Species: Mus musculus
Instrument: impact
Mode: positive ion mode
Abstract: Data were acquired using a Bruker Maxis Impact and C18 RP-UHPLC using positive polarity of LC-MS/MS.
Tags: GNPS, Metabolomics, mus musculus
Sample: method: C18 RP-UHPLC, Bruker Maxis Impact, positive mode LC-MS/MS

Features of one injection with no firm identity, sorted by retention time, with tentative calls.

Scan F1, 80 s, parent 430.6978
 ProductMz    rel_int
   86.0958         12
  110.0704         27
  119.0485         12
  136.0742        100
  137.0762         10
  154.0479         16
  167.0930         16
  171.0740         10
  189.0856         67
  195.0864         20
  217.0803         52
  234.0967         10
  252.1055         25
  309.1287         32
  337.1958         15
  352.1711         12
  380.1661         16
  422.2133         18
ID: Fragments with one fitting formula: 86.0958 C5H12N+.

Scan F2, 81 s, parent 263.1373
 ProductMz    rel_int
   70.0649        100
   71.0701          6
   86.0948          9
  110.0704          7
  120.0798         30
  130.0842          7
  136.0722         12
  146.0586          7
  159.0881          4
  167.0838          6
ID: Likely Prolylyphenylalanine, O=C(O)C(Cc1ccccc1)NC(=O)C1CCCN1 or a close isomer (C14H18N2O3, [M+H]+). Likely class: Carboxylic acids and derivatives. Estimated probability 0.74.
Possible structures for C14H18N2O3 [M+H]+ (probability): 0.74 Prolylyphenylalanine, O=C(O)C(Cc1ccccc1)NC(=O)C1CCCN1; 0.26 not listed
Fragment ions: m/z 167.0838 C13H11+; m/z 146.0586 C9H8NO+; m/z 130.0842 C6H12NO2+; m/z 86.0948 C5H12N+; m/z 70.0649 C4H8N+

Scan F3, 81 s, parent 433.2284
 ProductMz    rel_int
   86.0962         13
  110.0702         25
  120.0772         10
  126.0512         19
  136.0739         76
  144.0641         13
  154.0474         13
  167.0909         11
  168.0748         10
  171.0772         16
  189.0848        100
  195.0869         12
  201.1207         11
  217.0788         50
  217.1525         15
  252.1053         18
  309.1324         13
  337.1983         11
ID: Ion C18H33N4O8+, likely [M+H]+ of C18H32N4O8; structure open. Estimated probability 0.82.
Possible structures for C18H32N4O8 [M+H]+ (probability): 0.11 CC(C)C(NC(=O)C(NC(=O)C(CCC(=O)O)NC(=O)C(N)CO)C(C)C)C(=O)O (in silico); 0.03 CC(C)C(NC(=O)C(NC(=O)C(NC(=O)C(N)CC(=O)O)C(C)O)C(C)C)C(=O)O (in silico); 0.86 not listed
Fragment ions: m/z 309.1324 C16H21O6+; m/z 252.1053 C9H18NO7+; m/z 217.1525 C10H21N2O3+; m/z 217.0788 C8H13N2O5+; m/z 201.1207 C9H17N2O3+; m/z 189.0848 C7H13N2O4+; m/z 168.0748 C7H10N3O2+; m/z 154.0474 C7H8NO3+; m/z 144.0641 C6H10NO3+; m/z 110.0702 C5H8N3+; m/z 86.0962 C5H12N+

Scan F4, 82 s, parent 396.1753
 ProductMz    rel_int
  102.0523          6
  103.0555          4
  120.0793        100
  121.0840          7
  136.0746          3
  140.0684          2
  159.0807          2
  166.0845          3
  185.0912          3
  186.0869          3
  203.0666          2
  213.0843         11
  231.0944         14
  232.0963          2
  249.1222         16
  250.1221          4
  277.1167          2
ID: Tentatively Phe-Glu-Thr, CC(O)C(NC(=O)C(CCC(=O)O)NC(=O)C(N)Cc1ccccc1)C(=O)O or a related isomer (C18H25N3O7, [M+H]+). Estimated probability 0.52.
Possible structures for C18H25N3O7 [M+H]+ (probability): 0.40 Phe-Glu-Thr, CC(O)C(NC(=O)C(CCC(=O)O)NC(=O)C(N)Cc1ccccc1)C(=O)O; 0.20 Glu-Phe-Thr, CC(O)C(NC(=O)C(Cc1ccccc1)NC(=O)C(N)CCC(=O)O)C(=O)O; 0.40 not listed
Fragment ions: m/z 249.1222 C13H17N2O3+; m/z 231.0944 C9H15N2O5+; m/z 213.0843 C9H13N2O4+

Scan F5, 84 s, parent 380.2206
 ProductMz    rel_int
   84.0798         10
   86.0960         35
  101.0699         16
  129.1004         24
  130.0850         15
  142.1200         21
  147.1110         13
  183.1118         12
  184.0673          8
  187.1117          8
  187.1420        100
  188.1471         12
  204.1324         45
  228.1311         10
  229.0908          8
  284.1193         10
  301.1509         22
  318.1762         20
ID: Fragments with one fitting formula: 101.0699 C4H9N2O+, 86.0960 C5H12N+, 84.0798 C5H10N+. Possible markers: 86.0960 (leucine or isoleucine immonium).

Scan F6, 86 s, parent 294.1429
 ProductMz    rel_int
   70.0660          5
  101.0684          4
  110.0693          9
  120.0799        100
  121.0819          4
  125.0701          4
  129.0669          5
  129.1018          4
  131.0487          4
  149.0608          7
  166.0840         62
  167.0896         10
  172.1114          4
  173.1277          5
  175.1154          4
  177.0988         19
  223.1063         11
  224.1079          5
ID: Likely Ala-Gly-Phe, CC(N)C(=O)NCC(=O)NC(Cc1ccccc1)C(=O)O or a close isomer (C14H19N3O4, [M+H]+). Likely class: Polypeptides. Estimated probability 0.73.
Possible structures for C14H19N3O4 [M+H]+ (probability): 0.73 Ala-Gly-Phe, CC(N)C(=O)NCC(=O)NC(Cc1ccccc1)C(=O)O; 0.27 not listed
Fragment ions: m/z 223.1063 C11H15N2O3+; m/z 177.0988 C10H13N2O+; m/z 173.1277 C8H17N2O2+; m/z 166.0840 C9H12NO2+; m/z 131.0487 C9H7O+; m/z 110.0693 C5H8N3+; m/z 101.0684 C4H9N2O+

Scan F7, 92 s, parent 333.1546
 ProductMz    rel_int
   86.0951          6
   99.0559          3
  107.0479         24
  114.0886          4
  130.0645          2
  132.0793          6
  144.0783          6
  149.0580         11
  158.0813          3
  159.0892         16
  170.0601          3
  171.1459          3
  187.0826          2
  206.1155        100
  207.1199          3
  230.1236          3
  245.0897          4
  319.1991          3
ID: Likely CC(N)C(=O)NC(Cc1c[nH]c2ccccc12)C(=O)NCC(=O)O or a close isomer (C16H20N4O4, [M+H]+). This scan alone may not settle the call. Estimated probability 0.73.
Possible structures for C16H20N4O4 [M+H]+ (probability): 0.73 CC(N)C(=O)NC(Cc1c[nH]c2ccccc12)C(=O)NCC(=O)O; 0.27 not listed
Fragment ions: m/z 245.0897 C13H13N2O3+; m/z 206.1155 C12H16NO2+; m/z 159.0892 C10H11N2+; m/z 149.0580 C9H9O2+; m/z 144.0783 C10H10N+; m/z 132.0793 C9H10N+; m/z 107.0479 C7H7O+; m/z 86.0951 C5H12N+

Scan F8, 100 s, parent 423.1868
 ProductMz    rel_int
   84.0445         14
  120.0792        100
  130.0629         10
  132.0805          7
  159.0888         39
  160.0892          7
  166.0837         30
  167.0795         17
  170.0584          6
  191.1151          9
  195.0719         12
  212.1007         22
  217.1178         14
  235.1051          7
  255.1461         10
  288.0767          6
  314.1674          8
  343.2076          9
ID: Ion C19H27N4O7+, likely [M+H]+ of C19H26N4O7; structure open. Estimated probability 0.94.
Possible structures for C19H26N4O7 [M+H]+ (probability): 0.15 Glu-Gln-Phe, NC(=O)CCC(NC(=O)C(N)CCC(=O)O)C(=O)NC(Cc1ccccc1)C(=O)O; 0.09 Gln-Glu-Phe, NC(=O)CCC(N)C(=O)NC(CCC(=O)O)C(=O)NC(Cc1ccccc1)C(=O)O; 0.76 not listed
Fragment ions: m/z 314.1674 C14H24N3O5+; m/z 255.1461 C16H19N2O+; m/z 235.1051 C12H15N2O3+; m/z 217.1178 C9H17N2O4+; m/z 212.1007 C9H14N3O3+; m/z 191.1151 C11H15N2O+; m/z 170.0584 C11H8NO+; m/z 167.0795 C8H11N2O2+; m/z 166.0837 C9H12NO2+; m/z 159.0888 C10H11N2+; m/z 132.0805 C9H10N+; m/z 130.0629 C9H8N+; m/z 84.0445 C4H6NO+
